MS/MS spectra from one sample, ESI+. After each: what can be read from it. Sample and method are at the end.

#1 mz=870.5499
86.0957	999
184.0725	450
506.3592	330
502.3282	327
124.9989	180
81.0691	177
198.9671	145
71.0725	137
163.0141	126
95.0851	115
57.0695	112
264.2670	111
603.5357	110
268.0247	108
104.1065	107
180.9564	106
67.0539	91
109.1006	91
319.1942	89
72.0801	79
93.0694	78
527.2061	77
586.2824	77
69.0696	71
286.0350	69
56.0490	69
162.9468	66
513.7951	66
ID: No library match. Formula: undetermined. Small ions: 109.1006 C8H13+, 104.1065 C5H14NO+, 95.0851 C7H11+, 93.0694 C7H9+, 86.0957 C5H12N+, 81.0691 C6H9+, 72.0801 C4H10N+, 69.0696 C5H9+, 67.0539 C5H7+, 57.0695 C4H9+, 56.0490 C3H6N+. RT 16.0 min.

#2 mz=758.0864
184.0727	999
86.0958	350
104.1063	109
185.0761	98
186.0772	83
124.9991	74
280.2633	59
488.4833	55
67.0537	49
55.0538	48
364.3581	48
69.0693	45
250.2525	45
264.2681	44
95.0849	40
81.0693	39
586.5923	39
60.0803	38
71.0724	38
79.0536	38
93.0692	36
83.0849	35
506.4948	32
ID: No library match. Formula: undetermined. Small ions: 104.1063 C5H14NO+, 86.0958 C5H12N+. RT 16.4 min.

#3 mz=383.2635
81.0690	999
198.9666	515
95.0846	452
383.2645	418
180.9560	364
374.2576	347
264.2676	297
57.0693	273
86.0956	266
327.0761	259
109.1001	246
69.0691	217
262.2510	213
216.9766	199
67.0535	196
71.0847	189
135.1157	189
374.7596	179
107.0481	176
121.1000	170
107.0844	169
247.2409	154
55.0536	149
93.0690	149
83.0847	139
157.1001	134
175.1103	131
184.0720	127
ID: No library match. Formula: undetermined. Small ions: 157.1001 C12H13+, 135.1157 C10H15+, 121.1000 C9H13+, 109.1001 C8H13+, 107.0844 C8H11+, 107.0481 C7H7O+, 95.0846 C7H11+, 93.0690 C7H9+, 86.0956 C5H12N+, 83.0847 C6H11+, 81.0690 C6H9+, 71.0847 C5H11+, 69.0691 C5H9+, 67.0535 C5H7+, 57.0693 C4H9+, 55.0536 C4H7+. RT 16.5 min.

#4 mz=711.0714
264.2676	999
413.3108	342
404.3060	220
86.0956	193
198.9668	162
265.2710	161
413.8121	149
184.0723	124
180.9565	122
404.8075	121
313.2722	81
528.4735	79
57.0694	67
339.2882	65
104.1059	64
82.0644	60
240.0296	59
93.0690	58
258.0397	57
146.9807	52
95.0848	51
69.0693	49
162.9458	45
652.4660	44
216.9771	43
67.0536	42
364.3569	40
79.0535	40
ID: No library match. Formula: undetermined. Small ions: 104.1059 C5H14NO+, 95.0848 C7H11+, 93.0690 C7H9+, 86.0956 C5H12N+, 82.0644 C5H8N+, 57.0694 C4H9+. RT 16.5 min.

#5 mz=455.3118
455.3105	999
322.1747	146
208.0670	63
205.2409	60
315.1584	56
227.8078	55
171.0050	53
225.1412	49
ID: Composition C27H44NaO4+; not identified further. This ion alone may not settle the call. RT 16.6 min.

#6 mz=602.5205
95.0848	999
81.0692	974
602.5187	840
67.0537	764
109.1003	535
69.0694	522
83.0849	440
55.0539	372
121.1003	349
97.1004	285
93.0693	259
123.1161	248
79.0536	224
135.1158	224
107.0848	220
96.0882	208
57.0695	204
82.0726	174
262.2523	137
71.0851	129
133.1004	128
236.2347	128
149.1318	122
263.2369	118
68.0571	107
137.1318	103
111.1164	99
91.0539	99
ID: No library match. Formula: undetermined. Small ions: 149.1318 C11H17+, 137.1318 C10H17+, 135.1158 C10H15+, 133.1004 C10H13+, 123.1161 C9H15+, 121.1003 C9H13+, 111.1164 C8H15+, 109.1003 C8H13+, 107.0848 C8H11+, 97.1004 C7H13+, 95.0848 C7H11+, 93.0693 C7H9+, 91.0539 C7H7+, 83.0849 C6H11+, 81.0692 C6H9+, 79.0536 C6H7+, 71.0851 C5H11+, 69.0694 C5H9+, 67.0537 C5H7+, 57.0695 C4H9+, 55.0539 C4H7+. RT 16.7 min.

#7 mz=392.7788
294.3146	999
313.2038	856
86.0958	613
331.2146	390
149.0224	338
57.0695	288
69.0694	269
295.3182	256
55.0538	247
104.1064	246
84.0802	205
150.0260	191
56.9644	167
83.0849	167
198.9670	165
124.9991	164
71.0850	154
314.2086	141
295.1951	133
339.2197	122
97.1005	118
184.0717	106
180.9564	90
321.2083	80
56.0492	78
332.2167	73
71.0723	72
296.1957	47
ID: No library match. Formula: undetermined. Small ions: 104.1064 C5H14NO+, 97.1005 C7H13+, 86.0958 C5H12N+, 84.0802 C5H10N+, 83.0849 C6H11+, 71.0850 C5H11+, 69.0694 C5H9+, 57.0695 C4H9+, 56.0492 C3H6N+, 55.0538 C4H7+. RT 16.8 min.

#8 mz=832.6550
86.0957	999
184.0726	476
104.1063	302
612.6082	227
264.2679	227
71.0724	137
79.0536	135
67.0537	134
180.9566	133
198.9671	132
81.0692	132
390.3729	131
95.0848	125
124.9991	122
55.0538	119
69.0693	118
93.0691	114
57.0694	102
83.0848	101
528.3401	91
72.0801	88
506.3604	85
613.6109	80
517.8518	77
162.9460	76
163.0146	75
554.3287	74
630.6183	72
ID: Tentative composition C50H91NO6P+. This ion alone may not settle the call. (p = 0.57). RT 16.8 min.
Peaks: 528.3401: C28H51NO6P+; 184.0726: C5H15NO4P+; 163.0146: C5H8O4P+; 124.9991: C2H6O4P+; 104.1063: C5H14NO+; 95.0848: C7H11+; 93.0691: C7H9+; 86.0957: C5H12N+; 83.0848: C6H11+; 81.0692: C6H9+; 79.0536: C6H7+; 72.0801: C4H10N+; 69.0693: C5H9+; 67.0537: C5H7+; 57.0694: C4H9+; 55.0538: C4H7+

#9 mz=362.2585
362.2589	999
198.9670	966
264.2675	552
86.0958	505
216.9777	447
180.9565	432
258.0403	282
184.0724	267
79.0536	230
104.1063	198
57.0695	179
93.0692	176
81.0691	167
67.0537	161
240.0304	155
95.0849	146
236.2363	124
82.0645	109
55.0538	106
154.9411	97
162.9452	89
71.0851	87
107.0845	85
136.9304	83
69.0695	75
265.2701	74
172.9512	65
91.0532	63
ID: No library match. Formula: undetermined. Small ions: 107.0845 C8H11+, 104.1063 C5H14NO+, 95.0849 C7H11+, 93.0692 C7H9+, 91.0532 C7H7+, 86.0958 C5H12N+, 82.0645 C5H8N+, 81.0691 C6H9+, 79.0536 C6H7+, 71.0851 C5H11+, 69.0695 C5H9+, 67.0537 C5H7+, 57.0695 C4H9+, 55.0538 C4H7+. RT 17.1 min.

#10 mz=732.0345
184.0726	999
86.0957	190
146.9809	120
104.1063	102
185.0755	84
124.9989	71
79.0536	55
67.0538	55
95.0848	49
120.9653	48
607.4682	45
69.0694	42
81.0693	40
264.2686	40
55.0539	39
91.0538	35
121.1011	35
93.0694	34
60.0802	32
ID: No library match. Formula: undetermined. Small ions: 104.1063 C5H14NO+, 86.0957 C5H12N+, 79.0536 C6H7+, 67.0538 C5H7+. RT 17.2 min.

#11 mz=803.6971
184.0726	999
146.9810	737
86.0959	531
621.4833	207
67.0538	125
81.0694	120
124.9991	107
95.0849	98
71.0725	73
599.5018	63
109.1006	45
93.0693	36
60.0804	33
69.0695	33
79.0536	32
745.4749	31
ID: Ion C46H96N2O6P+, likely [M+H]+ of C46H95N2O6P; structure open. This scan alone may not settle the call. (p = 0.91). RT 17.2 min.
Peaks: 184.0726: C5H15NO4P+; 124.9991: C2H6O4P+; 109.1006: C8H13+; 95.0849: C7H11+; 86.0959: C5H12N+; 81.0694: C6H9+; 67.0538: C5H7+

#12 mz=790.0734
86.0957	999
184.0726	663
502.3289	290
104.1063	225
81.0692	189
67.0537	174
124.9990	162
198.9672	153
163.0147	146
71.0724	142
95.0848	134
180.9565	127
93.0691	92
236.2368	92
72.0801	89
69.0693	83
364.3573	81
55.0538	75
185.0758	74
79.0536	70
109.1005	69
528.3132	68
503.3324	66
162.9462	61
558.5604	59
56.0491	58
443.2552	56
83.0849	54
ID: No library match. Formula: undetermined. Small ions: 109.1005 C8H13+, 104.1063 C5H14NO+, 95.0848 C7H11+, 93.0691 C7H9+, 86.0957 C5H12N+, 83.0849 C6H11+, 81.0692 C6H9+, 79.0536 C6H7+, 72.0801 C4H10N+, 69.0693 C5H9+, 67.0537 C5H7+, 56.0491 C3H6N+, 55.0538 C4H7+. RT 17.3 min.

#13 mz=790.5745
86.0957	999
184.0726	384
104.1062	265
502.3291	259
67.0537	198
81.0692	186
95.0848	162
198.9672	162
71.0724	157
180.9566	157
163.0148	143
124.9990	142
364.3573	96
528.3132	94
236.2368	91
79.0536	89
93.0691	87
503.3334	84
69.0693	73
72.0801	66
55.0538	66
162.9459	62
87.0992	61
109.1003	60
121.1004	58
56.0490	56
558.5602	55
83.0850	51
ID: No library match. Formula: undetermined. Small ions: 121.1004 C9H13+, 109.1003 C8H13+, 104.1062 C5H14NO+, 95.0848 C7H11+, 93.0691 C7H9+, 86.0957 C5H12N+, 83.0850 C6H11+, 81.0692 C6H9+, 79.0536 C6H7+, 72.0801 C4H10N+, 69.0693 C5H9+, 67.0537 C5H7+, 56.0490 C3H6N+, 55.0538 C4H7+. RT 17.3 min.

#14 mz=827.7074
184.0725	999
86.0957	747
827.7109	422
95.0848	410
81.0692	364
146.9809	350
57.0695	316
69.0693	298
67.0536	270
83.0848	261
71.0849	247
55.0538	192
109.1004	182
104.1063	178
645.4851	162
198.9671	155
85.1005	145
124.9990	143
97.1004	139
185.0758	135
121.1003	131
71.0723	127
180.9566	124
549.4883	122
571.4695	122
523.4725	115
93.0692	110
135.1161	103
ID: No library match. Formula: undetermined. Small ions: 135.1161 C10H15+, 121.1003 C9H13+, 109.1004 C8H13+, 104.1063 C5H14NO+, 97.1004 C7H13+, 95.0848 C7H11+, 93.0692 C7H9+, 86.0957 C5H12N+, 85.1005 C6H13+, 83.0848 C6H11+, 81.0692 C6H9+, 71.0849 C5H11+, 69.0693 C5H9+, 67.0536 C5H7+, 57.0695 C4H9+, 55.0538 C4H7+. RT 17.4 min.

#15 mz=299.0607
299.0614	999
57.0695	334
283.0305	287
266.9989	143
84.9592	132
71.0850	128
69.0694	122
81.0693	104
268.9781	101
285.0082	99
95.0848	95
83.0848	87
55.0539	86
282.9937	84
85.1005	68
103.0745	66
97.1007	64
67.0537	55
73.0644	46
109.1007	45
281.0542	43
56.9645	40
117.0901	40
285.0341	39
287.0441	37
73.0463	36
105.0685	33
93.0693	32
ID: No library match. Formula: undetermined. Small ions: 97.1007 C7H13+, 95.0848 C7H11+, 93.0693 C7H9+, 85.1005 C6H13+, 83.0848 C6H11+, 81.0693 C6H9+, 73.0644 C4H9O+, 71.0850 C5H11+, 69.0694 C5H9+, 67.0537 C5H7+, 57.0695 C4H9+, 55.0539 C4H7+. RT 18.0 min.

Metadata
Organism or sample type: Homo sapiens
MS platform: Orbitrap Fusion Lumos
Study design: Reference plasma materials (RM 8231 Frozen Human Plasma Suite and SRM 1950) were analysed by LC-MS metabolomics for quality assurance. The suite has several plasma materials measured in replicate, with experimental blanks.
Sample: extract: cold ethanol protein precipitation; group: suite 1 material C; method: C18 HSS T3, positive mode; material: plasma (NIST RM 8231 suite)
Study: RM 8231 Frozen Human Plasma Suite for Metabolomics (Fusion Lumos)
